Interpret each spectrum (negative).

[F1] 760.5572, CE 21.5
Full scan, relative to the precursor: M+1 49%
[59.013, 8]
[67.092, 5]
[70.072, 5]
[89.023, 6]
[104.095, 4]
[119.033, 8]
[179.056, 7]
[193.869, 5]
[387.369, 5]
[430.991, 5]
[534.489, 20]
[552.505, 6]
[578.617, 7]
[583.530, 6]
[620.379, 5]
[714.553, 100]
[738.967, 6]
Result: Tentative composition C41H78NO11-. This scan alone may not settle the call. (p = 0.72). Retention 12.2 min.
Peaks:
- 179.056 C6H11O6-
- 534.489 C34H64NO3-
- 583.530 C36H71O5- (loss of C5H7NO6)
- 714.553 C40H76NO9- (loss of CH2O2)

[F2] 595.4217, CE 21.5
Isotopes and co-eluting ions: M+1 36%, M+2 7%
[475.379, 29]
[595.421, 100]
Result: Tentative composition C34H59O8-. (p = 0.70). Retention 12.3 min.
Peaks:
- 475.379 C30H51O4- (loss of C4H8O4)
- 595.421 precursor

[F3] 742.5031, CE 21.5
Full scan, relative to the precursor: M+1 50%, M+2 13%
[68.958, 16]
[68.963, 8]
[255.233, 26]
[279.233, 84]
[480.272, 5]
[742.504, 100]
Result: Ion C40H73NO9P-, likely [M-H]- of C40H74NO9P; structure open. (p = 0.81). Retention 12.3 min.
Structure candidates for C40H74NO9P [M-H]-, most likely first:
- CCCCCC=CCC=CCCCCCCCC(=O)OC(COC(=O)CCCCCCCCCCCCCCC)COP(=O)(O)OCCNC=O (in silico), p=0.16
- other, p=0.84
Peaks:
- 255.233 C16H31O2-
- 279.233 C18H31O2-
- 480.272 C22H43NO8P-
- 742.504 precursor

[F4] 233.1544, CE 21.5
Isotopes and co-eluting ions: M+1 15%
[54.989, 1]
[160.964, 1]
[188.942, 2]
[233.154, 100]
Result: Tentative composition C15H21O2-. This scan alone may not settle the call. Retention 12.3 min.

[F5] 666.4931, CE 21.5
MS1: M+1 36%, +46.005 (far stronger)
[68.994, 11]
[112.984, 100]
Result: Tentative composition C36H69NNaO8-. This ion alone may not settle the call. Retention 12.3 min.

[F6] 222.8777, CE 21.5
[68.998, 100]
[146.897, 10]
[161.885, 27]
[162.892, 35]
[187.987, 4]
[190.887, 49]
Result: Reads as inorganic or metal-containing ion. (p = 0.80). Retention 12.3 min.

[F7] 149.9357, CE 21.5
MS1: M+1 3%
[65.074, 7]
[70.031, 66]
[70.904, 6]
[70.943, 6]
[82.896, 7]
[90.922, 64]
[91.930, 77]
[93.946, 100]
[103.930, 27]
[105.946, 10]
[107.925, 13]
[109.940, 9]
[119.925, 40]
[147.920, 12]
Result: Reads as inorganic or metal-containing ion. (p = 0.80). Retention 12.3 min.

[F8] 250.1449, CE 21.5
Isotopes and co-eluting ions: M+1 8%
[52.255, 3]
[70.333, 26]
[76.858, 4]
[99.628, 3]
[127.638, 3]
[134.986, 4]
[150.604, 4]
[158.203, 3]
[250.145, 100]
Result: Reads as inorganic or metal-containing ion. This scan alone may not settle the call. (p = 0.78). Retention 12.3 min.

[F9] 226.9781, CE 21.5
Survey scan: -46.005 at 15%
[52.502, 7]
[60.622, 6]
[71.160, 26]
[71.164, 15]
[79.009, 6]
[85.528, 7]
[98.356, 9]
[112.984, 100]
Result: Reads as inorganic or metal-containing ion. This scan alone may not settle the call. (p = 0.78). Retention 12.3 min.

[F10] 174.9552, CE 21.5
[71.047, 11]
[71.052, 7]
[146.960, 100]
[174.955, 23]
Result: Reads as inorganic or metal-containing ion. This scan alone may not settle the call. (p = 0.78). Retention 12.3 min.

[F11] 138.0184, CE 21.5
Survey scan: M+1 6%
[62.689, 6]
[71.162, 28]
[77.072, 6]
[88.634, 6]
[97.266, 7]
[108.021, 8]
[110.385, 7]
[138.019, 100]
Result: Reads as inorganic or metal-containing ion. This scan alone may not settle the call. (p = 0.78). Retention 12.4 min.

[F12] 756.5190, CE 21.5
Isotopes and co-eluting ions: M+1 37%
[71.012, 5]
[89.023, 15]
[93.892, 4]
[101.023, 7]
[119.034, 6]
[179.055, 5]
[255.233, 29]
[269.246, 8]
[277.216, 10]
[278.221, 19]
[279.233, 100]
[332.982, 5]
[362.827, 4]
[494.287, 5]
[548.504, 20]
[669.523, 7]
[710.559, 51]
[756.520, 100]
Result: Probably PE 36:3;O, C41H76NO9P, as [M-H]-. (p = 0.75). Retention 12.4 min.
Peaks:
- 119.034 C4H7O4-
- 255.233 C16H31O2-
- 277.216 C18H29O2-
- 279.233 C18H31O2-
- 548.504 C35H66NO3-
- 669.523 C39H74O6P- (loss of C2HNO3)
- 756.520 precursor

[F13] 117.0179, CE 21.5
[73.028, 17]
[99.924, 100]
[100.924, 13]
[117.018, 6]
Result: Reads as inorganic or metal-containing ion. (p = 0.80) The spectrum may be mixed. Retention 12.4 min.

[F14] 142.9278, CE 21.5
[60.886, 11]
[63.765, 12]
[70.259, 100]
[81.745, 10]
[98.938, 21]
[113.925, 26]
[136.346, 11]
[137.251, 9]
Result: Reads as inorganic or metal-containing ion. This scan alone may not settle the call. (p = 0.78). Retention 12.4 min.

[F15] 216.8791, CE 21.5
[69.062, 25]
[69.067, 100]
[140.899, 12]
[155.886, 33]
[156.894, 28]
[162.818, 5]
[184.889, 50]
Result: Reads as inorganic or metal-containing ion. (p = 0.80). Retention 12.4 min.

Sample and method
Organism or sample type: Solanum lycopersicum
Instrument: Thermo Q Exactive Plus Orbitrap
Strain: Moneymaker
Material: roots
Extract: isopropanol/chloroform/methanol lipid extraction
Treatment: hypoxia (48 h waterlogging)
Method: C30 reversed phase, negative mode
Sample metadata: chromatography: Reversed phase; Thermo Accucore C30 (150 x 2.1mm,2.6um)
Title: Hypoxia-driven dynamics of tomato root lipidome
